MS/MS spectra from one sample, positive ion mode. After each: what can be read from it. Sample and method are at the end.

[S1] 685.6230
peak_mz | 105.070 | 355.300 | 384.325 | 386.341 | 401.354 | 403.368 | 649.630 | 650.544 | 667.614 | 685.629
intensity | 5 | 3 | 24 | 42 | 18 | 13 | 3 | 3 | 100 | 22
ion | C8H9+ | - | C26H42NO+ | C26H44NO+ | C26H45N2O+ | C26H47N2O+ | - | - | C44H79N2O2+ (H2O lost) | precursor
ID: C44H81N2O3+; most likely C44H80N2O3 as [M+H]+. No structure assigned. Likely class: Fatty Acyls. RT = 10.0 min.
Ranked candidates for C44H80N2O3 [M+H]+: CCCCCCCCCCCCCCCCCC(=O)NCc1cccc(CNC(=O)CCCCCCCCCCC(O)CCCCCC)c1 16%; CCCCCCCCCCCCCCCCCC(=O)NCc1cccc(CNC(=O)CCCCCCCCCCCCCCCCCO)c1 (in silico) 3%; other 81%

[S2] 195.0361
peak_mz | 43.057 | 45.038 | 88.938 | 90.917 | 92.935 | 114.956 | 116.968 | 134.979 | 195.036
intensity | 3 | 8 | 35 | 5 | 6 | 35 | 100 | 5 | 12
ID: Likely inorganic or metal-containing ion. RT = 10.0 min

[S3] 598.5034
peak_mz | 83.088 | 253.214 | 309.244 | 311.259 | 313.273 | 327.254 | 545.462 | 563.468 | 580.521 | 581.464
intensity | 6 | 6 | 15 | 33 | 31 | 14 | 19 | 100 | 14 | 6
ion | - | - | C19H33O3+ | C19H35O3+ | C19H37O3+ | C19H35O4+ | C35H61O4+ (2 H2O + NH3 lost) | C35H63O5+ (H2O + NH3 lost) | - | -
ID: Tentative composition C35H68NO6+. RT = 10.0 min

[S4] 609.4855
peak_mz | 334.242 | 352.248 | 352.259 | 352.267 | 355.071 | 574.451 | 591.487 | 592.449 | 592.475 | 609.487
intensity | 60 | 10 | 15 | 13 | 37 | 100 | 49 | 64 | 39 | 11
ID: C32H69N2O6S+; most likely C32H65NO6S as [M+NH4]+. No structure assigned. RT = 10.0 min

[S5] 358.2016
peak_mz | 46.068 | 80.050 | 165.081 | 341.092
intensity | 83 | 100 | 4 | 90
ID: Tentative composition C21H28NO4+. Much of the strong signal is not assigned to this ion. RT = 10.0 min

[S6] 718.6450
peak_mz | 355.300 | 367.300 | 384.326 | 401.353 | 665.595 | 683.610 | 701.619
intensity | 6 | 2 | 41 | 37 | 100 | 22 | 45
ion | - | - | - | C26H45N2O+ | C44H77N2O2+ (2 H2O + NH3 lost) | C44H79N2O3+ (H2O + NH3 lost) | C44H81N2O4+ (NH3 lost)
ID: C44H84N3O4+; most likely C44H80N2O4 as [M+NH4]+. No structure assigned. RT = 10.0 min.
Ranked candidates for C44H80N2O4 [M+NH4]+: CCCCCCC(O)CCCCCCCCCCC(=O)NCc1cccc(CNC(=O)CCCCCCCCCCC(O)CCCCCC)c1 30%; CCCCCCC(O)CCCCCCCCCCC(=O)NCc1ccc(CNC(=O)CCCCCCCCCCC(O)CCCCCC)cc1 8%; other 62%

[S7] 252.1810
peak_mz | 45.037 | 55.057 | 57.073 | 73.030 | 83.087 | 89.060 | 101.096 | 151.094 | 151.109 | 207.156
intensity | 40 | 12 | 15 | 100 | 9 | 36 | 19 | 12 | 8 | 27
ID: The ion is C11H26NO5+. This ion alone may not settle the call. Much of the strong signal is not assigned to this ion. RT = 10.0 min

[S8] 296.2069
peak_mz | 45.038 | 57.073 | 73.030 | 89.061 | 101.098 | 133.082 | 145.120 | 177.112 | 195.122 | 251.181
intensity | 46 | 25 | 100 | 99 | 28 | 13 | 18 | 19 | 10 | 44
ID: By mass alone: 89.061 C4H9O2+, 73.030 C3H5O2+. Possible markers: 89.061 (polyethylene glycol unit). RT = 10.0 min

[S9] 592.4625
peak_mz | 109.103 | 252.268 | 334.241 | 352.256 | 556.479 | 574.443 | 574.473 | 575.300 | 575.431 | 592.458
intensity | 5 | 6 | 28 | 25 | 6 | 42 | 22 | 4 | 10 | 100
ion | C8H13+ | C17H34N+ | C20H32NO3+ | - | - | C35H60NO5+ (H2O lost) | - | - | C35H59O6+ (NH3 lost) | precursor
ID: Tentative composition C35H62NO6+. This scan alone may not settle the call. RT = 10.0 min

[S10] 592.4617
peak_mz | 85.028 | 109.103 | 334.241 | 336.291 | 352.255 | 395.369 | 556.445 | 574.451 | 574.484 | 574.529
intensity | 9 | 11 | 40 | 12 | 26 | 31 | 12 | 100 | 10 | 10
ion | C4H5O2+ | C8H13+ | C17H36NO3S+ | - | C17H38NO4S+ | - | C32H62NO4S+ (2 H2O lost) | C32H64NO5S+ (H2O lost) | - | -
ID: Tentative composition C32H66NO6S+. RT = 10.1 min.
Ranked candidates for C32H65NO6S [M+H]+: CC(C)CCCCCCCCCCCC(O)C(CS(=O)(=O)O)NC(=O)C(O)CCCCCCCCCCC(C)C 49%; other 51%

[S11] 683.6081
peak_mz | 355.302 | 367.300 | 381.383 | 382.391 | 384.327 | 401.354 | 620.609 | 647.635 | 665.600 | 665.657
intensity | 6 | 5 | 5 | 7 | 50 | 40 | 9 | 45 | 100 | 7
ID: Losses from the precursor: H2O to 665.600, HCl to 647.635. RT = 10.1 min

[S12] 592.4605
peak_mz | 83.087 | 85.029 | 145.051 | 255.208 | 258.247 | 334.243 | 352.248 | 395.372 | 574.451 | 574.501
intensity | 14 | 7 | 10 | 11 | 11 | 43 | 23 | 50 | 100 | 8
ion | C6H11+ | C4H5O2+ | C6H9O4+ | - | - | C17H36NO3S+ | - | C26H51S+ | C32H64NO5S+ (H2O lost) | -
ID: Tentative composition C32H66NO6S+. RT = 10.1 min.
Ranked candidates for C32H65NO6S [M+H]+: CC(C)CCCCCCCCCCCC(O)C(CS(=O)(=O)O)NC(=O)C(O)CCCCCCCCCCC(C)C 49%; other 51%

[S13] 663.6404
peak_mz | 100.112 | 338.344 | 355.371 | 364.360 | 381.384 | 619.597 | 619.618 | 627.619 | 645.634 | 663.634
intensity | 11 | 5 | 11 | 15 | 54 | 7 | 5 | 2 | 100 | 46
ion | C6H14N+ | C22H44NO+ | C22H47N2O+ | C24H46NO+ | C24H49N2O+ | - | C40H79N2O2+ (C2H4O lost) | - | C42H81N2O2+ (H2O lost) | precursor
ID: C42H83N2O3+; most likely C42H82N2O3 as [M+H]+. No structure assigned. RT = 10.1 min.
Ranked candidates: CCCCCCC(O)CCCCCCCCCCC(=O)NCCCCCCNC(=O)CCCCCCCCCCC(O)CCCCCC as [M+H-H2O]+ 6%; CCCCCCCCC=CCCCCCCCC(=O)NCCCCCCNC(=O)CCCCCCCCCCC(O)CCCCCC as [M+H]+ (in silico) 6%; other 88%

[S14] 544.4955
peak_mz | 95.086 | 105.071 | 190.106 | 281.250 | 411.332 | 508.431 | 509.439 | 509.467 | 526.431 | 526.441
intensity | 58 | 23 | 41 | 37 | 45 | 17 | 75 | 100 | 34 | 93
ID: Tentative composition C32H66NO5+. RT = 10.1 min

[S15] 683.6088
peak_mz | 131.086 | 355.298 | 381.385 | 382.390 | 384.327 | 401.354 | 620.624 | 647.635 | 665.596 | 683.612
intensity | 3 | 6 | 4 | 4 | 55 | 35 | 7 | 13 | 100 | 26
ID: Losses from the precursor: H2O to 665.596, HCl to 647.635. RT = 10.1 min

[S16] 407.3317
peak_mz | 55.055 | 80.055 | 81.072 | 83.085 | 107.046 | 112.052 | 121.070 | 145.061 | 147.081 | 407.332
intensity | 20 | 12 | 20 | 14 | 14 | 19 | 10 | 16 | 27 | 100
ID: Tentative composition C29H43O+. This scan alone may not settle the call. RT = 10.2 min

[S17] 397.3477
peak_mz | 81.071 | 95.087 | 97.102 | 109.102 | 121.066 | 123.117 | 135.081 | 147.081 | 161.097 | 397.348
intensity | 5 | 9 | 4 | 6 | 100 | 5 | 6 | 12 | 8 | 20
ion | C6H9+ | C7H11+ | C7H13+ | C8H13+ | C8H9O+ | C9H15+ | C9H11O+ | C10H11O+ | C11H13O+ | precursor
ID: C28H45O+; most likely C28H44O as [M+H]+. No structure assigned. RT = 10.2 min.
Ranked candidates for C28H44O [M+H]+: CC(C)C(C)CCC(C)C1CCC2C3CCC4=CC(=O)C=CC4(C)C3CCC12C (in silico) 10%; CCC(CCC(C)C1CCC2C1CCC1C2CCC2=CC(=O)C=CC21C)C(C)C 6%; other 84%

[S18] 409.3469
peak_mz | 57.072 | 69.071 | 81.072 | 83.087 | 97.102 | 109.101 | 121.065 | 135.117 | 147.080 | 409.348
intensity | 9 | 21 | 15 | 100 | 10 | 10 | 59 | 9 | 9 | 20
ion | - | C5H9+ | - | C6H11+ | C7H13+ | C8H13+ | C8H9O+ | C10H15+ | C10H11O+ | precursor
ID: [M+H]+ of C29H44O; best candidate, uncertain: CCC(C=CC(C)C1CCC2C3CCC4=CC(=O)C=CC4(C)C3CCC12C)C(C)C. Likely class: Steroids and steroid derivatives. RT = 10.2 min.
Ranked candidates for C29H44O [M+H]+: CCC(C=CC(C)C1CCC2C3CCC4=CC(=O)C=CC4(C)C3CCC12C)C(C)C 57%; CCC(C=CC(C)C1CCC2C3CC(=O)C4=CC=CCC4(C)C3CCC12C)C(C)C 6%; CCC(C=CC(C)C1CCC2C3CCC4=CC=CC(=O)C4(C)C3CCC12C)C(C)C 5%; other 32%

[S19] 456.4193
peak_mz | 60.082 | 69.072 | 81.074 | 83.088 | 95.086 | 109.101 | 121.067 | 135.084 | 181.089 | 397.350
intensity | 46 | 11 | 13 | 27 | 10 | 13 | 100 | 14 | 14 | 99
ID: Tentative composition C31H54NO+. This scan alone may not settle the call. RT = 10.2 min

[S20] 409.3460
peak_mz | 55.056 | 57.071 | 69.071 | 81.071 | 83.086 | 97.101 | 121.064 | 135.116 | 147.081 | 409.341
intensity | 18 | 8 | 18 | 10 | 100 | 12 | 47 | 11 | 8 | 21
ion | - | C4H9+ | C5H9+ | C6H9+ | C6H11+ | C7H13+ | C8H9O+ | C10H15+ | C10H11O+ | -
ID: [M+H]+ of C29H44O; best candidate, uncertain: CCC(C=CC(C)C1CCC2C3CCC4=CC(=O)C=CC4(C)C3CCC12C)C(C)C. Likely class: Steroids and steroid derivatives. RT = 10.2 min.
Ranked candidates for C29H44O [M+H]+: CCC(C=CC(C)C1CCC2C3CCC4=CC(=O)C=CC4(C)C3CCC12C)C(C)C 58%; CCC(C=CC(C)C1CCC2C3CC(=O)C4=CC=CCC4(C)C3CCC12C)C(C)C 6%; CCC(C=CC(C)C1CCC2C3CCC4=CC=CC(=O)C4(C)C3CCC12C)C(C)C 5%; other 31%

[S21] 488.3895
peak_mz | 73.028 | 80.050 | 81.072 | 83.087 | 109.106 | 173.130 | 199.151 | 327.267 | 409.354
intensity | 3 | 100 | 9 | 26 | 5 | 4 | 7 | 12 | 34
ion | - | C5H6N+ | - | C6H11+ | - | - | - | C23H35O+ | -
ID: Tentative composition C34H50NO+. RT = 10.2 min

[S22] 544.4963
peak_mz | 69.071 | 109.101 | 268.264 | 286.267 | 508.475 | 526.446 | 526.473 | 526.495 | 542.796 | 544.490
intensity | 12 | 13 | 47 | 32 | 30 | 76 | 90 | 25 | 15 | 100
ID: Tentative composition C32H66NO5+. This scan alone may not settle the call. RT = 10.3 min

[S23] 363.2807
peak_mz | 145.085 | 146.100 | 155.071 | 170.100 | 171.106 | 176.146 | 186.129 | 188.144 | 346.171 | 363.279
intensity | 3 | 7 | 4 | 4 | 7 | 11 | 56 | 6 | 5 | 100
ion | - | - | - | - | - | - | C13H16N+ | C13H18N+ | - | precursor
ID: [M+H]+ of C25H34N2; best candidate, uncertain: Bis(2,6-diisopropylphenyl)carbodiimide, CC(C)c1cccc(C(C)C)c1N=C=Nc1c(C(C)C)cccc1C(C)C. RT = 10.3 min.
Ranked candidates for C25H34N2 [M+H]+: Bis(2,6-diisopropylphenyl)carbodiimide, CC(C)c1cccc(C(C)C)c1N=C=Nc1c(C(C)C)cccc1C(C)C 54%; N,N'-bis[2,3-di(propan-2-yl)phenyl]methanediimine, CC(C)c1cccc(N=C=Nc2cccc(C(C)C)c2C(C)C)c1C(C)C 4%; CC(C)c1ccc(N=C=Nc2c(C(C)C)cccc2C(C)C)c(C(C)C)c1 4%; other 38%

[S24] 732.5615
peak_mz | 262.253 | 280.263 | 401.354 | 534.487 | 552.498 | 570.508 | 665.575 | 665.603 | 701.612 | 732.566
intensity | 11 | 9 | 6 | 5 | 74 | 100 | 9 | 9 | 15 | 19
ion | C18H32N+ | C18H34NO+ | - | C34H64NO3+ | C34H66NO4+ | C34H68NO5+ | - | - | - | precursor
ID: Tentatively the lipid HexCer 34:1;O4 (C40H77NO10, [M+H]+). RT = 10.4 min

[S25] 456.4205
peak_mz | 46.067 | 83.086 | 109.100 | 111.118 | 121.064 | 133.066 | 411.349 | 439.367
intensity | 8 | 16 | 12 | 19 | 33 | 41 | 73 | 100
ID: The ion is C31H54NO+. This scan alone may not settle the call. RT = 10.4 min

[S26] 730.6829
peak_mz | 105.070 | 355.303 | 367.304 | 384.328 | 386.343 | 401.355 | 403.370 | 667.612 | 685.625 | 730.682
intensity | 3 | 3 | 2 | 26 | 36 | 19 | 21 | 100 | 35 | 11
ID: Losses from the precursor: C2H7N to 685.625. Candidate ion formulas, none certain: C46H88N3O3+ 0.09. RT = 10.4 min

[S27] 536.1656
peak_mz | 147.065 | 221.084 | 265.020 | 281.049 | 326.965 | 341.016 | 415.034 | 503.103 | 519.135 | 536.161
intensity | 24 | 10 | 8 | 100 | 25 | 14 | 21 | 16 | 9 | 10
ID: Likely siloxane background ion. RT = 10.5 min

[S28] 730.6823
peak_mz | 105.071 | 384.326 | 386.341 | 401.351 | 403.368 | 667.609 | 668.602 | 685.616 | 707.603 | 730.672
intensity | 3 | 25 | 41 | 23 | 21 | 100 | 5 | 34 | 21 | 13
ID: Candidate ion formulas, none certain: C46H88N3O3+ 0.37. RT = 10.5 min

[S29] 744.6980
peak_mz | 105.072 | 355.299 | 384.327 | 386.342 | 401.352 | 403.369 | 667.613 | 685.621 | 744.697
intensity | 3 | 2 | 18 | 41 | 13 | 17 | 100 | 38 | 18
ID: Losses from the precursor: C3H9N to 685.621. Candidate ion formulas, none certain: C47H90N3O3+ 0.39. RT = 10.5 min

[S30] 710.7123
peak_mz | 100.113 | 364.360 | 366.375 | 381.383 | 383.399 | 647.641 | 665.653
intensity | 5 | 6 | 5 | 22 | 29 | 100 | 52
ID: Losses from the precursor: C2H7N to 665.653. By mass alone: 100.113 C6H14N+. Candidate ion formulas, none certain: C49H92NO+ 0.16. RT = 10.5 min

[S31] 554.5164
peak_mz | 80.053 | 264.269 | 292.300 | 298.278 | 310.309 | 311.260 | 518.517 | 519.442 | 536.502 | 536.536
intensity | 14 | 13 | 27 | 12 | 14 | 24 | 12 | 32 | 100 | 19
ion | - | C18H34N+ | C20H38N+ | - | C20H40NO+ | C19H35O3+ | - | - | C34H66NO3+ (H2O lost) | -
ID: Probably Cer 34:1;O3, C34H67NO4, as [M+H]+. RT = 10.6 min

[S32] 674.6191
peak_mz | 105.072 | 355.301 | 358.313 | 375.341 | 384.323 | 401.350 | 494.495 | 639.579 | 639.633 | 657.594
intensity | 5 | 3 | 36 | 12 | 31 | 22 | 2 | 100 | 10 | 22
ion | - | - | C24H40NO+ | C24H43N2O+ | C21H42N3O3+ | C26H45N2O+ | - | C42H75N2O2+ (H2O + NH3 lost) | - | C42H77N2O3+ (NH3 lost)
ID: Tentative composition C42H80N3O3+. This ion alone may not settle the call. RT = 10.6 min

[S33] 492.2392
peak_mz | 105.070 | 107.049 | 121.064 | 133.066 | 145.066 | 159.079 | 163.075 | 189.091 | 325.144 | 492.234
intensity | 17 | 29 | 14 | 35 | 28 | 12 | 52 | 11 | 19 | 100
ion | C8H9+ | C7H7O+ | C8H9O+ | C9H9O+ | C10H9O+ | - | C10H11O2+ | C12H13O2+ | C20H21O4+ | precursor
ID: C29H34NO6+; most likely C29H30O6 as [M+NH4]+. No structure assigned. RT = 10.6 min.
Ranked candidates for C29H30O6 [M+NH4]+: c1ccc(OCC2CO2)c(Cc2cccc(Cc3ccccc3OCC3CO3)c2OCC2CO2)c1 9%; CC(c1ccc(OCC2CO2)cc1)(c1ccc(OCC2CO2)cc1)c1ccc(OCC2CO2)cc1 6%; c1cc(OCC2CO2)ccc1Cc1ccc(Cc2ccc(OCC3CO3)cc2)c(OCC2CO2)c1 4%; other 81%

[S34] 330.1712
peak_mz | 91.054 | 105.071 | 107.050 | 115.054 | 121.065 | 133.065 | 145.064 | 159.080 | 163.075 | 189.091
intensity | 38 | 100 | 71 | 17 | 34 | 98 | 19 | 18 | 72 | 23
ion | C7H7+ | C8H9+ | C7H7O+ | C9H7+ | C8H9O+ | C9H9O+ | C10H9O+ | C11H11O+ | C10H11O2+ | C12H13O2+
ID: Tentatively c1cc(OCC2CO2)ccc1Cc1ccc(OCC2CO2)cc1 or a related isomer (C19H20O4, [M+NH4]+). Likely class: Benzene and substituted derivatives. RT = 10.6 min.
Ranked candidates for C19H20O4 [M+NH4]+: c1cc(OCC2CO2)ccc1Cc1ccc(OCC2CO2)cc1 30%; c1ccc(OCC2CO2)c(Cc2ccccc2OCC2CO2)c1 12%; c1ccc(OCC2CO2)c(Cc2ccc(OCC3CO3)cc2)c1 7%; other 51%

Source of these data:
Source given for the study: unidentified soil organisms
Instrument: TripleTOF 5600
Material: soil
Method: positive mode, TripleTOF 5600
Data set: Nitrogen deposition soil samples
